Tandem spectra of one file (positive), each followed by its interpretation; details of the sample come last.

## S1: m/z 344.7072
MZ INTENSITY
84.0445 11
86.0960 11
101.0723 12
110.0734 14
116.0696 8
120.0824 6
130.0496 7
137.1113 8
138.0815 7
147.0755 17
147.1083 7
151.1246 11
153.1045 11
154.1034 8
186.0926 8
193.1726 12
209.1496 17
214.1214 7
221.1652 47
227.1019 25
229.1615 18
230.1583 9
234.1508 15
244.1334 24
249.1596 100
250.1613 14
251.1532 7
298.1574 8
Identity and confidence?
Low-mass fragments fit 116.0696 C5H10NO2+, 101.0723 C4H9N2O+, 86.0960 C5H12N+. Retention 3.2 min.

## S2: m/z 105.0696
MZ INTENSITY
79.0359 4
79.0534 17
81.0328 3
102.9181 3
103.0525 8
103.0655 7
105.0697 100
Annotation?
Composition C8H9+; not identified further. A better scan would help confirm this. Retention 3.3 min.

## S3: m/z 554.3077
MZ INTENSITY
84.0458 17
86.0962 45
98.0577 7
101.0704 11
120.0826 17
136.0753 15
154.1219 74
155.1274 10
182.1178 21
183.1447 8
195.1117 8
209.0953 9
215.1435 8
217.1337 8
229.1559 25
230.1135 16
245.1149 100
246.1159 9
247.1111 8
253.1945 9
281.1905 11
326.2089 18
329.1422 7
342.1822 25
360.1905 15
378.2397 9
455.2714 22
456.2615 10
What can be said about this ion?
Low-mass fragments fit 101.0704 C4H9N2O+, 86.0962 C5H12N+, 84.0458 C4H6NO+. Often a marker: 86.0962 (leucine or isoleucine immonium), 84.0458 (glutamate or glutamine fragment); isomers are possible. Retention 3.3 min.

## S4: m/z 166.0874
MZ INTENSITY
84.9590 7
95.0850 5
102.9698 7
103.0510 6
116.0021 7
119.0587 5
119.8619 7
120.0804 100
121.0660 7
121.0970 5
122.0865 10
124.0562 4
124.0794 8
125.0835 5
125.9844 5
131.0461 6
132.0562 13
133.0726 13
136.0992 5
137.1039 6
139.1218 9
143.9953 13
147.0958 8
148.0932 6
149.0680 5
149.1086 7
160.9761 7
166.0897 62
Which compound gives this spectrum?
Tentative formulas, best first: C9H12NO2+ 0.55. Top candidate: [M+H]+ of C9H11NO2. Under C9H12NO2+: main product ions: 121.0660 C8H9O+, 120.0804 C8H10N+, 95.0850 C7H11+. Retention 3.3 min.

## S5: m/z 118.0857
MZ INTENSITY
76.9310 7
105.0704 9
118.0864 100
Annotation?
Ion formula probably C5H12NO2+. A better scan would help confirm this. Retention 3.3 min.

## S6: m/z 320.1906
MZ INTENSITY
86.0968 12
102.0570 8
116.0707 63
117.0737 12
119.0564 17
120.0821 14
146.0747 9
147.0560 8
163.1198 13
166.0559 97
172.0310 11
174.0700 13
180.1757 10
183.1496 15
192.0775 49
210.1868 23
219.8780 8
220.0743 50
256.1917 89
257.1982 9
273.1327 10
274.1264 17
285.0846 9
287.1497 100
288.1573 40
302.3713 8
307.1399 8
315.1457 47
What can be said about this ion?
Likely formula C15H29NO4S ([M+H]+, ion C15H30NO4S+). Retention 3.3 min.

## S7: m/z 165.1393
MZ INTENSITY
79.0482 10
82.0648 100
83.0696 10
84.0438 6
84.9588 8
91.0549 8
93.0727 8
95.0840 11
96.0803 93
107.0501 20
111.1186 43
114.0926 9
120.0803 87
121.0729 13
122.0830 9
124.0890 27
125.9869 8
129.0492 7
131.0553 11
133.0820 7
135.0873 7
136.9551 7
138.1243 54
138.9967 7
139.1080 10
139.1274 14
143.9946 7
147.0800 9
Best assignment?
Likely formula C10H16N2 ([M+H]+, ion C10H17N2+). Retention 3.4 min.
Annotated peaks: 120.0803 C8H10N+; 111.1186 C8H15+; 96.0803 C6H10N+; 95.0840 C7H11+; 91.0549 C7H7+; 82.0648 C5H8N+
Possible structures for C10H16N2 [M+H]+ (probability): CC(C)C1=CC(C#N)N(C)CC1: 0.10; C1=C(C2=NCCCC2)CCCN1: 0.09; 2-(dimethylamino)octa-4,7-dienenitrile, C=CCC=CCC(C#N)N(C)C: 0.05; something else: 0.76

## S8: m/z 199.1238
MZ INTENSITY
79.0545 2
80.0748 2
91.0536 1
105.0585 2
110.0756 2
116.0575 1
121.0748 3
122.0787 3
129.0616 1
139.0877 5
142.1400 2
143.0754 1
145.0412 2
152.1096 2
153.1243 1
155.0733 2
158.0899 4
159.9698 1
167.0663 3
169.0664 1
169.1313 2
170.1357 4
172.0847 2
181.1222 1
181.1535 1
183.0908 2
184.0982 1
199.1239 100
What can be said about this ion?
Composition C13H15N2+; not identified further. A better scan would help confirm this. Retention 3.4 min.

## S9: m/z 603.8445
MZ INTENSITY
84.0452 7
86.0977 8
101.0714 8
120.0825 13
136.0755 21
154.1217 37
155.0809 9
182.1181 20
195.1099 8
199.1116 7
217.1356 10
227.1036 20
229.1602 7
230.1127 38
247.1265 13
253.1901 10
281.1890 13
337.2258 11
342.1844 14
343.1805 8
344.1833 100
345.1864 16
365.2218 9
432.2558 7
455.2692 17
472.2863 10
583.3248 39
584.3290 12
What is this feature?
Low-mass fragments fit 101.0714 C4H9N2O+, 86.0977 C5H12N+, 84.0452 C4H6NO+. Retention 3.4 min.

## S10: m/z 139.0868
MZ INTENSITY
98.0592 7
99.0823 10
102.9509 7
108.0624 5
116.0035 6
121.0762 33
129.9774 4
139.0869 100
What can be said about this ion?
Likely formula C7H10N2O ([M+H]+, ion C7H11N2O+). A better scan would help confirm this. Retention 3.4 min.
Annotated peaks: 139.0869 precursor; 121.0762 C7H9N2+; 98.0592 C5H8NO+

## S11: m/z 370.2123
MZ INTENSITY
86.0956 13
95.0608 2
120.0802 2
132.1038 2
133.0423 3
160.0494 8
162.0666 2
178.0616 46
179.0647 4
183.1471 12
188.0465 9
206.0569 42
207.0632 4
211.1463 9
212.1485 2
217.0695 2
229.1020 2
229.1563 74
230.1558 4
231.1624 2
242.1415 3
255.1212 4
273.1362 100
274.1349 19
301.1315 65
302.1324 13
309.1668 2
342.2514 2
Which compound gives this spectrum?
Ion formula probably C21H28N3O3+. This ion alone may not settle the call. Retention 3.4 min.
Annotated peaks: 274.1349 C18H16N3+; 230.1558 C15H20NO+; 229.1563 C11H21N2O3+; 206.0569 C9H8N3O3+; 188.0465 C9H6N3O2+; 178.0616 C8H8N3O2+; 160.0494 C8H6N3O+; 86.0956 C5H12N+

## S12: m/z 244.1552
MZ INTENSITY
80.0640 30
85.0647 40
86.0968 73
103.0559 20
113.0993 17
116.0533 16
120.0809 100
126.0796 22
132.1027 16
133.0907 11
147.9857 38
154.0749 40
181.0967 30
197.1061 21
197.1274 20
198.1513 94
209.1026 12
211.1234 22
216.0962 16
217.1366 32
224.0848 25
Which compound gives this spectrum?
Ion formula probably C12H22NO4+. Retention 3.5 min.

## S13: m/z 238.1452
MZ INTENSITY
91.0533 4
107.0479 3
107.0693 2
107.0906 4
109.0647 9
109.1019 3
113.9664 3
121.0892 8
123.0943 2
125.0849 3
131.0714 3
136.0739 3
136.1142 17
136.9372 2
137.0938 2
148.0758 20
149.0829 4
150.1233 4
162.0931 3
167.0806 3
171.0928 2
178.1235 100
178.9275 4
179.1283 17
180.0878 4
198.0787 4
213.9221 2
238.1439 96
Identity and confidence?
Likely formula C13H19NO3 ([M+H]+, ion C13H20NO3+). Retention 3.5 min.
Annotated peaks: 238.1439 precursor; 178.1235 C11H16NO+; 148.0758 C9H10NO+; 109.0647 C7H9O+; 91.0533 C7H7+

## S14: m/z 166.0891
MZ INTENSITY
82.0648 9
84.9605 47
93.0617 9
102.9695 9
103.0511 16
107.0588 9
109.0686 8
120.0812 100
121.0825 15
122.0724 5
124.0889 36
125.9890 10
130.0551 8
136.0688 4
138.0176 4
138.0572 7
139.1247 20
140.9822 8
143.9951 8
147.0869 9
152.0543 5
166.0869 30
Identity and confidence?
Not annotated. Retention 3.5 min.

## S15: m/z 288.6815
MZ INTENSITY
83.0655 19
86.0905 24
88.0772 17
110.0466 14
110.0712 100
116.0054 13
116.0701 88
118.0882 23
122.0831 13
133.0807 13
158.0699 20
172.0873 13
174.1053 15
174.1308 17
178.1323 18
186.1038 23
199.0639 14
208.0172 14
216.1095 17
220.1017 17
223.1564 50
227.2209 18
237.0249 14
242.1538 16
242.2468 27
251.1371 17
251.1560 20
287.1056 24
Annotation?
Low-mass fragments fit 88.0772 C4H10NO+. Retention 3.5 min.

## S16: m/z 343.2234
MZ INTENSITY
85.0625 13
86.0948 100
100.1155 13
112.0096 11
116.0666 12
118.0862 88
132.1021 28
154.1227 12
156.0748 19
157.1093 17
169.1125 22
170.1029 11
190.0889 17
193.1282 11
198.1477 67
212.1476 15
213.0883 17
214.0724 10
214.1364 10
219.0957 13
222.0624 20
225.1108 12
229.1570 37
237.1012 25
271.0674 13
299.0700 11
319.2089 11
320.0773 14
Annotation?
Ion formula probably C17H31N2O5+. A better scan would help confirm this. Retention 3.6 min.

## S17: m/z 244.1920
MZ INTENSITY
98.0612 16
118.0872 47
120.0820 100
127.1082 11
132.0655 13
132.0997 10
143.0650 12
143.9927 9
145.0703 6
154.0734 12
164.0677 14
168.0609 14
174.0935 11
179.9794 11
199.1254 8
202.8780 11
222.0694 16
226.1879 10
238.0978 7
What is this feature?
Likely formula C13H25NO3 ([M+H]+, ion C13H26NO3+). A better scan would help confirm this. Retention 3.6 min.
Annotated peaks: 132.0655 C5H10NO3+; 120.0820 C8H10N+; 118.0872 C5H12NO2+; 98.0612 C5H8NO+

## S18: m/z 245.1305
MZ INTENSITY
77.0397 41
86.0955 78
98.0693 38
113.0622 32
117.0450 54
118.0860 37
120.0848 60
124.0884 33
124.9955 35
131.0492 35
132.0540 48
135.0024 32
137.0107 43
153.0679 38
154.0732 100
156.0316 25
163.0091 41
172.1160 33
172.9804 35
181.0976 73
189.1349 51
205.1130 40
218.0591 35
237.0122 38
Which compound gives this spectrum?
[M+H]+ of C14H16N2O2; a weak lead is cyclo(L-Phe-D-Pro), O=C1NC(Cc2ccccc2)C(=O)N2CCCC12 or something close to it. Retention 3.6 min.

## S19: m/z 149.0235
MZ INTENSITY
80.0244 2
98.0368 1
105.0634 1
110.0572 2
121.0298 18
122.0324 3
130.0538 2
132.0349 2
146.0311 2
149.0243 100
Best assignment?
Ion formula probably C8H5O3+. May be an in-source fragment. Retention 3.6 min.
Annotated peaks: 149.0243 precursor; 121.0298 C7H5O2+

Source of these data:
Species named by the depositors: Escherichia coli
Acquired on: maXis 4G
Run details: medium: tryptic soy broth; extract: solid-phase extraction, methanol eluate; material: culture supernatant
Project: AMG Bloom Attack
